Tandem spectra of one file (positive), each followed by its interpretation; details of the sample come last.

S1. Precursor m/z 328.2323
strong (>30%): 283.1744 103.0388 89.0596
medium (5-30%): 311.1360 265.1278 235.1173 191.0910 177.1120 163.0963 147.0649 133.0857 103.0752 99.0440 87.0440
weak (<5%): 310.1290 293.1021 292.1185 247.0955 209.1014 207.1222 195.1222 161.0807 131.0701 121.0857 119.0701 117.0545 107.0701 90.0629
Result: Likely formula C14H30O7 ([M+NH4]+, ion C14H34NO7+). Likely class: Organooxygen compounds. It comes off at 173 s.
Assigned peaks: 87.0440 = C4H7O2+; 89.0596 = C4H9O2+; 99.0440 = C5H7O2+; 103.0388 = C4H7O3+; 103.0752 = C5H11O2+; 119.0701 = C5H11O3+; 147.0649 = C6H11O4+; 163.0963 = C7H15O4+; 177.1120 = C8H17O4+; 283.1744 = C12H27O7+

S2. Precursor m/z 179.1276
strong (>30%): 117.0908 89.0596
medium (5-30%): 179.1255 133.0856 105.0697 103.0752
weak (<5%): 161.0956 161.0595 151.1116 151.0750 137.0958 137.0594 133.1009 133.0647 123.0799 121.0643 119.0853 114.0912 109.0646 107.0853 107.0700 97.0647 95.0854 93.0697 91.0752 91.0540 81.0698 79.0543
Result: Tentatively 2-[2-(2-Ethoxyethoxy)ethoxy]ethanol, CCOCCOCCOCCO or a related isomer (C8H18O4, [M+H]+). Likely class: Organooxygen compounds. It comes off at 169 s.
Candidates for C8H18O4 [M+H]+, with the chance of each: 2-[2-(2-Ethoxyethoxy)ethoxy]ethanol, CCOCCOCCOCCO (28%); none of these (72%)
Assigned peaks: 89.0596 = C4H9O2+; 103.0752 = C5H11O2+; 117.0908 = C6H13O2+; 179.1255 = precursor

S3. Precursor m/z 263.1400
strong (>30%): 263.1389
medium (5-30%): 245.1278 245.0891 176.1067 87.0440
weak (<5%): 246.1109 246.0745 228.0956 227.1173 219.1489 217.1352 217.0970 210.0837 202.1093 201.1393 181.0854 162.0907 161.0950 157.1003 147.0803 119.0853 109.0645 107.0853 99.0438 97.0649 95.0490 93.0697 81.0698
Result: Ion formula probably C14H19N2O3+. It comes off at 161 s.
Assigned peaks: 81.0698 = C6H9+; 87.0440 = C4H7O2+; 93.0697 = C7H9+; 95.0490 = C6H7O+; 97.0649 = C6H9O+; 99.0438 = C5H7O2+; 107.0853 = C8H11+; 109.0645 = C7H9O+; 119.0853 = C9H11+; 147.0803 = C10H11O+; 157.1003 = C12H13+; 161.0950 = C11H13O+; 162.0907 = C10H12NO+; 176.1067 = C11H14NO+; 181.0854 = C10H13O3+; 217.0970 = C12H13N2O2+; 219.1489 = C13H19N2O+; 227.1173 = C14H15N2O+; 245.1278 = C14H17N2O2+; 263.1389 = precursor

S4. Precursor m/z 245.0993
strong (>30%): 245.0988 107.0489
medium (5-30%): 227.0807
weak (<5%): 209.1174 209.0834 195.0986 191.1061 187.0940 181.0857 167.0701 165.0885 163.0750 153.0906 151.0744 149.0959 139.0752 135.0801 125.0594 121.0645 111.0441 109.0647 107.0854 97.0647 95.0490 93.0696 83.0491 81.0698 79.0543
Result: Likely formula C9H18O6 ([M+Na]+, ion C9H18NaO6+). Likely class: Carboxylic acids and derivatives. Another ion of the same compound would help confirm this. It comes off at 157 s.
Assigned peaks: 79.0543 = C6H7+; 81.0698 = C6H9+; 83.0491 = C5H7O+; 93.0696 = C7H9+; 95.0490 = C6H7O+; 97.0647 = C6H9O+; 107.0489 = C7H7O+; 107.0854 = C8H11+; 109.0647 = C7H9O+; 111.0441 = C6H7O2+; 121.0645 = C8H9O+; 125.0594 = C7H9O2+; 139.0752 = C8H11O2+; 151.0744 = C9H11O2+; 153.0906 = C9H13O2+; 165.0885 = C8H14NaO2+; 167.0701 = C9H11O3+; 187.0940 = C7H16NaO4+; 245.0988 = precursor

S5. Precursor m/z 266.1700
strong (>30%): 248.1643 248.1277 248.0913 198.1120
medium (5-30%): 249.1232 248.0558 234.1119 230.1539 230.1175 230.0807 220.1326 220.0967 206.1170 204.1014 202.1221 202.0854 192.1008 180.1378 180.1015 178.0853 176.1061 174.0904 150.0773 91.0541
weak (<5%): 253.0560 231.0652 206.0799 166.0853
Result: Low-mass fragments fit 91.0541 C7H7+. Possible markers: 91.0541 (benzyl or tropylium). It comes off at 155 s.

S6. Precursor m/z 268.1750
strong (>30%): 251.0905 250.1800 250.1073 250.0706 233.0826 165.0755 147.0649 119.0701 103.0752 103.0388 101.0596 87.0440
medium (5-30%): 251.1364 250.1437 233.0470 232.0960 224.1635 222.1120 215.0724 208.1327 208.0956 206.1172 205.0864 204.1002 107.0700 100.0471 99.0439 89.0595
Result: Low-mass fragments fit 165.0755 C6H13O5+, 119.0701 C5H11O3+, 107.0700 C4H11O3+, 103.0752 C5H11O2+, 89.0595 C4H9O2+. Possible markers: 89.0595 (polyethylene glycol unit). It comes off at 171 s.

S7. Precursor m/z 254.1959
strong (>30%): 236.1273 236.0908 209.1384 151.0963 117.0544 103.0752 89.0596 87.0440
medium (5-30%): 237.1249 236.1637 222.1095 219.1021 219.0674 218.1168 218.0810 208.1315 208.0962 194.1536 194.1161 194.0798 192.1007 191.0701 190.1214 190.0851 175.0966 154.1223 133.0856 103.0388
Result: Likely formula C11H24O5 ([M+NH4]+, ion C11H28NO5+). It comes off at 165 s.
Assigned peaks: 87.0440 = C4H7O2+; 89.0596 = C4H9O2+; 103.0388 = C4H7O3+; 103.0752 = C5H11O2+; 117.0544 = C5H9O3+; 151.0963 = C6H15O4+; 154.1223 = C9H16NO+; 209.1384 = C9H21O5+

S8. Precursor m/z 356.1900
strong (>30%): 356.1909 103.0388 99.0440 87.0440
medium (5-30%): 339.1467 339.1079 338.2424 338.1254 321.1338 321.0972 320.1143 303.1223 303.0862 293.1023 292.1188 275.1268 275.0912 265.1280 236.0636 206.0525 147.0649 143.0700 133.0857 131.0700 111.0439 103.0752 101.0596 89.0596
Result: Likely formula C14H26O9 ([M+NH4]+, ion C14H30NO9+). A better scan would help confirm this. It comes off at 181 s.
Candidates for C14H26O9 [M+NH4]+, with the chance of each: CCOC(=O)COCCOCCOCCOCCOCC(=O)O (15%); none of these (85%)
Assigned peaks: 87.0440 = C4H7O2+; 89.0596 = C4H9O2+; 99.0440 = C5H7O2+; 101.0596 = C5H9O2+; 103.0388 = C4H7O3+; 103.0752 = C5H11O2+; 111.0439 = C6H7O2+; 131.0700 = C6H11O3+; 143.0700 = C7H11O3+; 147.0649 = C6H11O4+; 265.1280 = C11H21O7+; 356.1909 = precursor

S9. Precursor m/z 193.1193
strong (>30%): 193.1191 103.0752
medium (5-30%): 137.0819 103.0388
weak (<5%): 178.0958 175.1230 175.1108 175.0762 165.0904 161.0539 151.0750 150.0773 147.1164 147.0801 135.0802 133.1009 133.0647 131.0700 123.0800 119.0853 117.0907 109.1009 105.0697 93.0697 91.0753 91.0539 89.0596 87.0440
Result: Ion formula probably C8H13N6+. This spectrum alone may not be enough to confirm it. It comes off at 178 s.

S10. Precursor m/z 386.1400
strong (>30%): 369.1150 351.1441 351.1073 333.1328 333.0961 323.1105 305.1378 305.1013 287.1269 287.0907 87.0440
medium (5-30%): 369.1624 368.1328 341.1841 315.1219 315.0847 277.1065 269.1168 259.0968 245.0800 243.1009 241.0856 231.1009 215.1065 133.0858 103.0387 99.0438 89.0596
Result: Likely metal adduct ion. It comes off at 175 s.

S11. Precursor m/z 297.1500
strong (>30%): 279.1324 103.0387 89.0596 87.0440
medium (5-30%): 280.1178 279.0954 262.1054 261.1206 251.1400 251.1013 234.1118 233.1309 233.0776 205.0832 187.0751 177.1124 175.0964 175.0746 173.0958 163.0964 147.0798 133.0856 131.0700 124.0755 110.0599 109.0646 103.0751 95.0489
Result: Low-mass fragments fit 131.0700 C6H11O3+, 109.0646 C7H9O+, 103.0751 C5H11O2+, 103.0387 C4H7O3+, 95.0489 C6H7O+, 89.0596 C4H9O2+, 87.0440 C4H7O2+. Possible markers: 89.0596 (polyethylene glycol unit). It comes off at 151 s.

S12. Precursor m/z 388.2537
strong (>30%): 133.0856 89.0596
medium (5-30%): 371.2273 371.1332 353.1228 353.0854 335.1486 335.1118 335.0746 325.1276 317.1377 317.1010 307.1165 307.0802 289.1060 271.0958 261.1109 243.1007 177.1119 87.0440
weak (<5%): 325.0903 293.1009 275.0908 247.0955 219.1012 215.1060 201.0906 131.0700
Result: Tentatively Octaethylene glycol, OCCOCCOCCOCCOCCOCCOCCOCCO (C16H34O9, [M+NH4]+). Likely class: Organooxygen compounds. It comes off at 167 s.
Candidates for C16H34O9 [M+NH4]+, with the chance of each: Octaethylene glycol, OCCOCCOCCOCCOCCOCCOCCOCCO (60%); none of these (40%)
Assigned peaks: 87.0440 = C4H7O2+; 89.0596 = C4H9O2+; 131.0700 = C6H11O3+; 177.1119 = C8H17O4+; 201.0906 = C13H13O2+; 371.2273 = C16H35O9+

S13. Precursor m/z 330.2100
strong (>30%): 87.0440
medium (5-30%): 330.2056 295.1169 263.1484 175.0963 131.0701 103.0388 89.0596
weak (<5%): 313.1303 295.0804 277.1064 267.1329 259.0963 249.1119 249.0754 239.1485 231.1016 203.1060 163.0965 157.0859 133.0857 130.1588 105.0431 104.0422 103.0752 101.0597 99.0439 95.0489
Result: Low-mass fragments fit 131.0701 C6H11O3+, 103.0388 C4H7O3+, 89.0596 C4H9O2+, 87.0440 C4H7O2+. Formula candidates: C17H32NO3S+, score 0.13. It comes off at 182 s.

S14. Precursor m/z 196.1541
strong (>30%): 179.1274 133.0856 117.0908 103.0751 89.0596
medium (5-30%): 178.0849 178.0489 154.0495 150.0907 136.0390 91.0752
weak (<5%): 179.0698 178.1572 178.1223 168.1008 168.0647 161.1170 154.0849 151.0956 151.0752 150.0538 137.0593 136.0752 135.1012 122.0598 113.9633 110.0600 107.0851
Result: [M+NH4]+ of C8H18O4, probably 2-[2-(2-Ethoxyethoxy)ethoxy]ethanol, CCOCCOCCOCCO. Likely class: Organooxygen compounds. It comes off at 172 s.
Candidates for C8H18O4 [M+NH4]+, with the chance of each: 2-[2-(2-Ethoxyethoxy)ethoxy]ethanol, CCOCCOCCOCCO (72%); none of these (28%)
Assigned peaks: 89.0596 = C4H9O2+; 91.0752 = C4H11O2+; 103.0751 = C5H11O2+ (*COCCOCC); 117.0908 = C6H13O2+ (*CCOCCOCC); 179.1274 = C8H19O4+

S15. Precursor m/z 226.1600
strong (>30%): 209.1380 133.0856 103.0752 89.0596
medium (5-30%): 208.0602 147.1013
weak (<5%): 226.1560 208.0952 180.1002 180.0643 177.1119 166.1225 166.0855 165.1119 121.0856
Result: Unknown. It comes off at 162 s.

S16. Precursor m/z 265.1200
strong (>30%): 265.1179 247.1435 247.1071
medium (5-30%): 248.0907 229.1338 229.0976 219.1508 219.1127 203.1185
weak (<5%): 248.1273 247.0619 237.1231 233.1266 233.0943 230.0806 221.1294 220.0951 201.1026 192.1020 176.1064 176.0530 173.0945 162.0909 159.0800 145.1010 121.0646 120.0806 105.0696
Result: Precursor loses 2 H2O to 229.0976. Low-mass fragments fit 121.0646 C8H9O+, 120.0806 C8H10N+. It comes off at 168 s.

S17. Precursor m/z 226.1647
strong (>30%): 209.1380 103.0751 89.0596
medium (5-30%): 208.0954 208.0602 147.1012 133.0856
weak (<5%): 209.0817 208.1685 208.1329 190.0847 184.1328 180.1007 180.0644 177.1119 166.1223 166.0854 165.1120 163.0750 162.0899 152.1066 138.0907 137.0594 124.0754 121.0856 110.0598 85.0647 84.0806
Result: [M+NH4]+ of C9H20O5, probably COCCOCCOCCOCCO. Likely class: Organooxygen compounds. It comes off at 155 s.
Candidates for C9H20O5 [M+NH4]+, with the chance of each: COCCOCCOCCOCCO (71%); none of these (29%)
Assigned peaks: 89.0596 = C4H9O2+; 103.0751 = C5H11O2+ (*CCOCCOC); 147.1012 = C7H15O3+ (*CCOCCOCCOC); 209.1380 = C9H21O5+

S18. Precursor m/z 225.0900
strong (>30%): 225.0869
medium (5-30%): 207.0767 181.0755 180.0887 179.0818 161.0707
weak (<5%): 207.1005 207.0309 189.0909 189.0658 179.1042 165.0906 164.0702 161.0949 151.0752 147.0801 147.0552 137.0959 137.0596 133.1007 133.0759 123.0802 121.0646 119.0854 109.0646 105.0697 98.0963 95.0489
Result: Low-mass fragments fit 151.0752 C9H11O2+, 137.0959 C9H13O+, 137.0596 C8H9O2+, 133.0759 C8H9N2+, 123.0802 C8H11O+, 121.0646 C8H9O+, 119.0854 C9H11+, 109.0646 C7H9O+, 105.0697 C8H9+, 98.0963 C6H12N+, 95.0489 C6H7O+. It comes off at 181 s.

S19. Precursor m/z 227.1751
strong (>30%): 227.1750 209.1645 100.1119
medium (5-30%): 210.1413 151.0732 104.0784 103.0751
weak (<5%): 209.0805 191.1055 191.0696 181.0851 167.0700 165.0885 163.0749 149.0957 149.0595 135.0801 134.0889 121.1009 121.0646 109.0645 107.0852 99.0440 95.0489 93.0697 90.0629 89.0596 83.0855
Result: Likely formula C12H22N2O2 ([M+H]+, ion C12H23N2O2+). It comes off at 162 s.
Assigned peaks: 100.1119 = C6H14N+; 103.0751 = C5H11O2+; 209.1645 = C12H21N2O+; 227.1750 = precursor
